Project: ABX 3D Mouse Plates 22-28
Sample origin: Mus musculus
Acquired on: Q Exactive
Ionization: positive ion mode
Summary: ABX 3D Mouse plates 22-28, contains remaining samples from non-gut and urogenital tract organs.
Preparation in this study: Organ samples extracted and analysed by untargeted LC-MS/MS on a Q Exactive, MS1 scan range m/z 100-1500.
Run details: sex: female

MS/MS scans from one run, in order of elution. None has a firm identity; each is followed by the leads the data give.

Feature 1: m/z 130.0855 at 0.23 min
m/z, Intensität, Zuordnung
56.0498, 28, 
84.0443, 999, C4H6NO+ loss of C2H6O
84.0807, 759, C5H10N+ loss of CH2O2
85.0283, 41, C4H5O2+ loss of C2H7N
85.0476, 33, 
85.0839, 29, 
102.0547, 26, 
112.1118, 26, 
130.0859, 305, C6H12NO2+ (precursor)
Call: [M+H]+ of C6H11NO2; best candidate, uncertain: Pipecolic acid, O=C(O)C1CCCCN1. Estimated probability 0.70.
Chance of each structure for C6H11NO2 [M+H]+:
70% Pipecolic acid, O=C(O)C1CCCCN1
30% something else

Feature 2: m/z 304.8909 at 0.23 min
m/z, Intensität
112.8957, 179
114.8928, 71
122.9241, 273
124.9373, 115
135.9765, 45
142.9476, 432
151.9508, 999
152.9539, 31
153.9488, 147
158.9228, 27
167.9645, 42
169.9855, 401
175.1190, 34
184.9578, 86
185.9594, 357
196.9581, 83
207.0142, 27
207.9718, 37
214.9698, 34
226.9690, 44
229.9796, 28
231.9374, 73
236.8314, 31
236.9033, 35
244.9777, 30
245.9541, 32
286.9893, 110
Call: Reads as inorganic or metal-containing ion. Estimated probability 0.80.

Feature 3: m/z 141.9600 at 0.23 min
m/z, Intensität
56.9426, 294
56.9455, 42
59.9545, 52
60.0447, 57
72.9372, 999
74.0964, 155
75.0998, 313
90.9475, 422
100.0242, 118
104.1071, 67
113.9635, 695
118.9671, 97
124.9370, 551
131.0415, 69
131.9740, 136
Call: Reads as inorganic or metal-containing ion. A better scan would help confirm this. Estimated probability 0.77.

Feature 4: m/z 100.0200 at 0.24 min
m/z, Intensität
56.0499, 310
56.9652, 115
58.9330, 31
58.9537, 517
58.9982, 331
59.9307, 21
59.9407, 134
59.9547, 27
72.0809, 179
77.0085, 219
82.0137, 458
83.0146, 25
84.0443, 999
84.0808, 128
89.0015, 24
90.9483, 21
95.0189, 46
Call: No confident formula. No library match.

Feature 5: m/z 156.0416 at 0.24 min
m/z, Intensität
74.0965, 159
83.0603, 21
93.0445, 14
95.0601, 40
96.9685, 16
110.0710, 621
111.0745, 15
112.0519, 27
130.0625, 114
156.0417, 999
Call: Reads as inorganic or metal-containing ion. A better scan would help confirm this. Estimated probability 0.78.

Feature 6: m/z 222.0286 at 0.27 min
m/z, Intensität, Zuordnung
86.0963, 870, C5H12N+
104.1068, 452, C5H14NO+
105.1100, 25, 
162.9554, 999, C2H5KO4P+ loss of C3H9N
164.9292, 26, 
181.9794, 22, 
184.0124, 62, 
195.9361, 29, 
197.9512, 190, 
198.9519, 29, 
199.9500, 55, 
199.9901, 22, 
215.9620, 100, 
217.9619, 22, 
222.0289, 953, C5H14KNO4P+ (precursor)
Call: [M+K]+ of C5H14NO4P; best candidate, uncertain: Phosphocholine, C[N+](C)(C)CCOP(=O)([O-])O. Estimated probability 0.63.
Chance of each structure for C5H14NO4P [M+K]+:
63% Phosphocholine, C[N+](C)(C)CCOP(=O)([O-])O
37% something else

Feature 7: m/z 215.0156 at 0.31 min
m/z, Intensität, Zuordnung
74.0061, 26, 
74.0965, 37, 
84.9597, 29, 
94.1184, 24, 
121.0286, 32, 
124.9885, 28, 
136.9303, 26, 
141.0004, 103, 
154.9418, 39, 
156.9742, 126, C3H2NaO6+ loss of C3H6O
159.1765, 23, 
172.9517, 149, 
174.9844, 38, C3H4NaO7+ loss of C3H4
185.8997, 26, 
188.9239, 36, 
190.9631, 26, 
197.0054, 457, C6H6NaO6+ loss of H2O
212.9747, 23, 
215.0161, 999, C6H8NaO7+ (precursor)
Call: Ion C6H8NaO7+, likely [M+Na]+ of C6H8O7; structure open. Estimated probability 0.81.
Chance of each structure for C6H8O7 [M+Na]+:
23% Citric acid, O=C(O)CC(O)(CC(=O)O)C(=O)O
4% Glucaro-1,4-lactone, O=C1OC(C(O)C(=O)O)C(O)C1O
73% something else

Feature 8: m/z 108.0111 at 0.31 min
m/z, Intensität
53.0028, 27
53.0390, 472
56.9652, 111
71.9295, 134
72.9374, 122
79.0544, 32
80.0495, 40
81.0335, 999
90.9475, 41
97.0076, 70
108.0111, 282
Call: The ion is C2H6NO2S+. Another ion of the same compound would help confirm this. Much of the strong signal is not assigned to this ion.

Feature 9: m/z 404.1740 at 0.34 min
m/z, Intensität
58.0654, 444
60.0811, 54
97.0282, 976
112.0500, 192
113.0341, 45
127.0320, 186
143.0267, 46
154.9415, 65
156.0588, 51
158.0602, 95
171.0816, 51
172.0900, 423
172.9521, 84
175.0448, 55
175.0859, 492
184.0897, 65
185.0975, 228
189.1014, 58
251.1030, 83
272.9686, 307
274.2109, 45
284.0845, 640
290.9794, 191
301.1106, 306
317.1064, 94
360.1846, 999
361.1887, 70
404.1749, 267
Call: Neutral losses: CO2 to 360.1846. Small ions: 112.0500 C4H6N3O+, 97.0282 C5H5O2+, 60.0811 C3H10N+, 58.0654 C3H8N+. Candidate ion formulas, none certain: C19H26N5O3S+ 0.36. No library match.

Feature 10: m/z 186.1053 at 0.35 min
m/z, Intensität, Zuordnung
55.9348, 13, 
56.9651, 41, 
60.0811, 204, C3H10N+
70.0653, 14, 
86.0962, 21, 
87.0997, 28, 
88.0211, 45, C3H6NS+ loss of C5H10N2
98.0597, 27, 
98.9840, 290, 
113.9636, 28, 
126.0547, 44, 
127.0321, 571, C5H7N2S+ loss of C3H9N
128.0353, 14, 
138.0549, 89, 
140.0017, 16, 
140.9941, 211, 
144.0649, 48, 
146.9957, 23, 
158.0121, 20, 
162.9060, 13, 
168.0641, 14, 
172.9518, 16, 
186.1053, 999, C8H16N3S+ (precursor)
Call: Ion C8H16N3S+, likely [M+H]+ of C8H15N3S; structure open. A better scan would help confirm this. Estimated probability 0.82.

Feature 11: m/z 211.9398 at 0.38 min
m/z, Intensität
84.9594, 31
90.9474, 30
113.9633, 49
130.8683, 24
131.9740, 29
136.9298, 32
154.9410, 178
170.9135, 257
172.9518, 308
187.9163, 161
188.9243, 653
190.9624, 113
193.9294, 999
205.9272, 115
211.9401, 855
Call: Reads as inorganic or metal-containing ion. Estimated probability 0.80.

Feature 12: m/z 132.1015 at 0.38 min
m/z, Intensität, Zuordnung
72.9372, 120, 
86.0963, 999, C5H12N+ loss of CH2O2
87.0995, 29, 
90.0548, 396, C3H8NO2+ loss of C3H6
90.9030, 33, 
90.9475, 36, 
113.9634, 66, 
Call: [M+H]+ of C6H13NO2; a weak lead is Leucine, CC(C)CC(N)C(=O)O or something close to it. Estimated probability 0.54.
Chance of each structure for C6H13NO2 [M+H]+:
54% Leucine, CC(C)CC(N)C(=O)O
6% Isoleucine, CCC(C)C(N)C(=O)O
40% something else

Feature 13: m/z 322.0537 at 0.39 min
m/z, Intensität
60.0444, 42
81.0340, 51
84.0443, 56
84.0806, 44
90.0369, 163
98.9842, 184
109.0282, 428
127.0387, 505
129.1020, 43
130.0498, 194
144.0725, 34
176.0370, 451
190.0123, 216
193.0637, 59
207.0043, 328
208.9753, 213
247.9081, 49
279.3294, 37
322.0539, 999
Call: Neutral losses: C5H8O4 to 190.0123. Small ions: 130.0498 C5H8NO3+, 127.0387 C6H7O3+, 109.0282 C6H5O2+, 84.0806 C5H10N+, 84.0443 C4H6NO+, 60.0444 C2H6NO+. No confident formula. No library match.

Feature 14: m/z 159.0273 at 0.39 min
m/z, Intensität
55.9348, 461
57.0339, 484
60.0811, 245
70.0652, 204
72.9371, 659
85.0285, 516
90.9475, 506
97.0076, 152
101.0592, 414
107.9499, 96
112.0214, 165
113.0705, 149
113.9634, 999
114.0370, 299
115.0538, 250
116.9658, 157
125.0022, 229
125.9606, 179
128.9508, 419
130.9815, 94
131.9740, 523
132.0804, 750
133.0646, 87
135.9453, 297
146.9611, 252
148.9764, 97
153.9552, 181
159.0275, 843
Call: Reads as inorganic or metal-containing ion. Estimated probability 0.80.

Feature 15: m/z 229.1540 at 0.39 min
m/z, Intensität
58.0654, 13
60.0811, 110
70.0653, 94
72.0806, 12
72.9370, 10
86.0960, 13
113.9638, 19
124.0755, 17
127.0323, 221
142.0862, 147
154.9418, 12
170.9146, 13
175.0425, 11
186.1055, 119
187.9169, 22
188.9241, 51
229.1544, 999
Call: The ion is C11H21N2O3+. A better scan would help confirm this.

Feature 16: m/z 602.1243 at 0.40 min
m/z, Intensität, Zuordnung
97.0283, 128, C5H5O2+
136.0615, 999, C5H6N5+
137.0649, 26, 
232.0819, 52, 
348.0710, 62, 
428.0353, 102, 
Call: [M+H]+ of C18H29N5O14P2; a weak lead is CCCOC1OC(COP(=O)(O)OP(=O)(O)OCC2OC(n3cnc4c(N)ncnc43)C(O)C2O)C(O)C1O or something close to it. Class: Purine nucleotides. Estimated probability 0.51.
Chance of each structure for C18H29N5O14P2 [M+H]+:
13% CC(C)OC1OC(COP(=O)(O)OP(=O)(O)OCC2OC(n3cnc4c(N)ncnc43)C(O)C2O)C(O)C1O
4% CCCOC1OC(COP(=O)(O)OP(=O)(O)OCC2OC(n3cnc4c(N)ncnc43)C(O)C2O)C(O)C1O
83% something else

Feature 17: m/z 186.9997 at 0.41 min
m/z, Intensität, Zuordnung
56.9654, 49, 
88.0215, 439, 
89.0162, 39, 
98.9840, 999, H4O4P+ loss of C3H4O3
127.0320, 161, 
138.0542, 71, 
140.9943, 687, C2H6O5P+ loss of CH2O2
Call: [M+H]+ of C3H7O7P, probably 3-phosphoglyceric acid, O=C(O)C(O)COP(=O)(O)O. Estimated probability 0.70.
Chance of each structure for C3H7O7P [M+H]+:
70% 3-phosphoglyceric acid, O=C(O)C(O)COP(=O)(O)O
7% 2-phosphoglyceric acid, O=C(O)C(CO)OP(=O)(O)O
23% something else

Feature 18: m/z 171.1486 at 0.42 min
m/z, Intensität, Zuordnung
72.0445, 648, C3H6NO+ loss of C6H13N
72.9371, 40, 
83.0855, 161, C6H11+ loss of C3H8N2O
89.0709, 863, C3H9N2O+ loss of C6H10
89.9395, 67, 
107.9502, 133, 
111.9503, 29, 
125.9609, 160, 
130.0082, 43, 
130.9662, 342, 
147.9693, 53, 
148.0173, 30, 
148.9767, 826, 
171.1490, 999, C9H19N2O+ (precursor)
Call: [M+H]+ of C9H18N2O; best candidate, uncertain: 3-Cyclohexyl-1,1-dimethylurea, CN(C)C(=O)NC1CCCCC1. Estimated probability 0.60.
Chance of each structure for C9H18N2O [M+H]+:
60% 3-Cyclohexyl-1,1-dimethylurea, CN(C)C(=O)NC1CCCCC1
40% something else

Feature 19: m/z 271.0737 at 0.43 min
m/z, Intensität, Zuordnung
50.9297, 49, 
84.9597, 99, 
134.0594, 96, C8H8NO+
136.0614, 284, 
137.0456, 75, 
137.0651, 70, 
150.0553, 138, C8H8NO2+
152.0704, 999, C8H10NO2+
172.9528, 74, 
176.0941, 227, C10H12N2O+•
210.1437, 58, 
219.0760, 110, C11H11N2O3+ loss of H4OS
227.0850, 208, C10H15N2O2S+ loss of CO2
237.0871, 67, C11H13N2O4+ loss of H2S
248.8994, 72, 
257.2554, 60, 
271.0737, 391, C11H15N2O4S+ (precursor)
Call: Ion formula probably C11H15N2O4S+. Estimated probability 0.75.
Chance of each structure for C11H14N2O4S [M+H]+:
38% Cc1ncc(CO)c(C2NC(C(=O)O)CS2)c1O
62% something else
